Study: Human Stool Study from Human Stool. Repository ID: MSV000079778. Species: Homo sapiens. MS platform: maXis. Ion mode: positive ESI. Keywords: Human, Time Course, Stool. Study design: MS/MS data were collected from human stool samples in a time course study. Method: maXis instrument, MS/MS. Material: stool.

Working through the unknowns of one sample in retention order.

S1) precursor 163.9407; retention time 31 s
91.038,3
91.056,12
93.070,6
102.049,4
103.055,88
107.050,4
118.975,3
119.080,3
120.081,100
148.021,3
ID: Formula: undetermined. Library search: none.

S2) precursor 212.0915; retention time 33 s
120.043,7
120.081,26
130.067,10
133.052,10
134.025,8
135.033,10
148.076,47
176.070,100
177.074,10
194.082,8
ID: [M+H]+ of C10H13NO4; a weak lead is CC(O)CNc1c(O)cccc1C(=O)O or something close to it. Estimated probability 0.57.
Annotated peaks: 120.081 C8H10N+ | 134.025 C7H4NO2+ | 148.076 C9H10NO+ | 176.070 C10H10NO2+ | 194.082 C10H12NO3+
Structure candidates for C10H13NO4 [M+H]+, most likely first: CC(O)CNc1cc(C(=O)O)ccc1O 0.17 | CC(O)CNc1c(O)cccc1C(=O)O 0.10 | CC(O)CNc1ccc(O)c(C(=O)O)c1 (in silico) 0.07 | other 0.66

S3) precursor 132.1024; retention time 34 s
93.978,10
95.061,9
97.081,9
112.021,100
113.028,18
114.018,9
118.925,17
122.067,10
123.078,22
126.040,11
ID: Tentative composition C6H14NO2+. Much of the strong signal is not assigned to this ion.

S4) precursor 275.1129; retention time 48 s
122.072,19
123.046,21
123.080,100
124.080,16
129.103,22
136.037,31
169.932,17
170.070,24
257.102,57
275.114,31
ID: C13H15N4O3+; most likely C13H14N4O3 as [M+H]+. No structure assigned. Class: Benzene and substituted derivatives. This scan alone may not settle the call. Estimated probability 0.89.
Annotated peaks: 123.080 C8H11O+ | 257.102 C13H13N4O2+ | 275.114 C13H15N4O3+ (precursor)

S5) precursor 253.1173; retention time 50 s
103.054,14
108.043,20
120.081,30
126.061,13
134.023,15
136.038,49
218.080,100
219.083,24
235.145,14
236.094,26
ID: C12H17N2O4+; most likely C12H16N2O4 as [M+H]+. No structure assigned.

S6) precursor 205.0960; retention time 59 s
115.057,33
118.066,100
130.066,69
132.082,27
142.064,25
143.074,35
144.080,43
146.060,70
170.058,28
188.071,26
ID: [M+H]+ of C11H12N2O2; best candidate, uncertain: Tryptophan, NC(Cc1c[nH]c2ccccc12)C(=O)O. This scan alone may not settle the call. Estimated probability 0.62.
Annotated peaks: 118.066 C8H8N+ | 130.066 C9H8N+ | 144.080 C10H10N+ | 146.060 C9H8NO+ | 188.071 C11H10NO2+
Structure candidates for C11H12N2O2 [M+H]+, most likely first: Tryptophan, NC(Cc1c[nH]c2ccccc12)C(=O)O 0.62 | other 0.38

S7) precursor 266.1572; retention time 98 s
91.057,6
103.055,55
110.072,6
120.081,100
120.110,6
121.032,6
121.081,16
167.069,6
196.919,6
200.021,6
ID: Tentative composition C14H21N2O3+. What was isolated is the M+1 isotope of that ion. Estimated probability 0.57.

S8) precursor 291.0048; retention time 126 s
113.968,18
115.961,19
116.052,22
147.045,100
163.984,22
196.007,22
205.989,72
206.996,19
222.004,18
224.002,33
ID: Formula: undetermined. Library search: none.

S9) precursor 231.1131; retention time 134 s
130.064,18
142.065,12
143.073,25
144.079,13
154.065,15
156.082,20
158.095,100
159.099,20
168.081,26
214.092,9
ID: [M+H]+ of C13H14N2O2; best candidate, uncertain: Tetrahydroharman-3-carboxylic acid, CC1NC(C(=O)O)Cc2c1[nH]c1ccccc21. Estimated probability 0.55.
Annotated peaks: 130.064 C9H8N+ | 142.065 C10H8N+ | 154.065 C11H8N+ | 156.082 C11H10N+ | 158.095 C11H12N+ | 168.081 C12H10N+
Structure candidates for C13H14N2O2 [M+H]+, most likely first: Tetrahydroharman-3-carboxylic acid, CC1NC(C(=O)O)Cc2c1[nH]c1ccccc21 0.55 | CC1c2c([nH]c3ccccc23)CNC1C(=O)O 0.05 | Cc1ccc2[nH]c3c(c2c1)CC(C(=O)O)NC3 0.04 | CC1NCC(C(=O)O)c2c1[nH]c1ccccc21 0.04 | other 0.32

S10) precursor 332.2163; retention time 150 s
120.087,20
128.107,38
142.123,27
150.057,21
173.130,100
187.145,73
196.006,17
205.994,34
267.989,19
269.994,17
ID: C15H30N3O5+; most likely C15H29N3O5 as [M+H]+. No structure assigned. This scan alone may not settle the call. Estimated probability 0.91.
Annotated peaks: 128.107 C7H14NO+ | 142.123 C8H16NO+ | 173.130 C8H17N2O2+ | 187.145 C9H19N2O2+

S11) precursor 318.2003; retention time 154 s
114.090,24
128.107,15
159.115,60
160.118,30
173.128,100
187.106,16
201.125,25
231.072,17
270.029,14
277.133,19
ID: Tentative composition C14H28N3O5+. This scan alone may not settle the call. Much of the strong signal is not assigned to this ion.

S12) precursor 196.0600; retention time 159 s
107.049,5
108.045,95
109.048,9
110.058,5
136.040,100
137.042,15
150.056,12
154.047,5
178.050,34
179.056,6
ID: Best structure, with high confidence: N-Acetyl Mesalazine, CC(=O)Nc1ccc(O)c(C(=O)O)c1 (C9H9NO4, [M+H]+). This scan alone may not settle the call. Estimated probability 0.91.
Annotated peaks: 107.049 C7H7O+ | 108.045 C6H6NO+ | 136.040 C7H6NO2+ | 178.050 C9H8NO3+
Structure candidates for C9H9NO4 [M+H]+, most likely first: N-Acetyl Mesalazine, CC(=O)Nc1ccc(O)c(C(=O)O)c1 0.91 | other 0.09

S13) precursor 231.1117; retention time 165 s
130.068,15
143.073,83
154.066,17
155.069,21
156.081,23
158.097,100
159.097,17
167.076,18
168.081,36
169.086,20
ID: [M+H]+ of C13H14N2O2; best candidate, uncertain: Tetrahydroharman-3-carboxylic acid, CC1NC(C(=O)O)Cc2c1[nH]c1ccccc21. Class: Harmala alkaloids. Estimated probability 0.70.
Annotated peaks: 154.066 C11H8N+ | 156.081 C11H10N+ | 158.097 C11H12N+ | 168.081 C12H10N+
Structure candidates for C13H14N2O2 [M+H]+, most likely first: Tetrahydroharman-3-carboxylic acid, CC1NC(C(=O)O)Cc2c1[nH]c1ccccc21 0.70 | CC1c2c([nH]c3ccccc23)CNC1C(=O)O 0.04 | other 0.26

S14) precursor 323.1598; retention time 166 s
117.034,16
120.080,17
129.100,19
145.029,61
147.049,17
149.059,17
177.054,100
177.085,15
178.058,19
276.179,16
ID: C16H23N2O5+; most likely C16H22N2O5 as [M+H]+. No structure assigned. Estimated probability 0.83.
Annotated peaks: 117.034 C8H5O+ | 120.080 C8H10N+ | 145.029 C9H5O2+ | 149.059 C9H9O2+ | 177.054 C10H9O3+

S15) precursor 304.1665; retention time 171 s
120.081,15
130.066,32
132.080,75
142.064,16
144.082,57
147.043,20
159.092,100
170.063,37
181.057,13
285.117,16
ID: Tentative composition C16H22N3O3+.
